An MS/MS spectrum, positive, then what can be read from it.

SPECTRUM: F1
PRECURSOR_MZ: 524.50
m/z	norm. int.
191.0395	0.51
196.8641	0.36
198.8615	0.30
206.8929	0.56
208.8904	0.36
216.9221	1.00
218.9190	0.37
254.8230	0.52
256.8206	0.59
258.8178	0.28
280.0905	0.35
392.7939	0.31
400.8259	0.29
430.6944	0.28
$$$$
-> Likely siloxane background ion. This scan alone may not settle the call. Estimated probability 0.93. RT = 89 s

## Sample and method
Species: Homo sapiens
MS platform: TripleTOF 5600+
Clinical group: NASH without carcinoma
Material: serum
Method: SWATH positive mode
Data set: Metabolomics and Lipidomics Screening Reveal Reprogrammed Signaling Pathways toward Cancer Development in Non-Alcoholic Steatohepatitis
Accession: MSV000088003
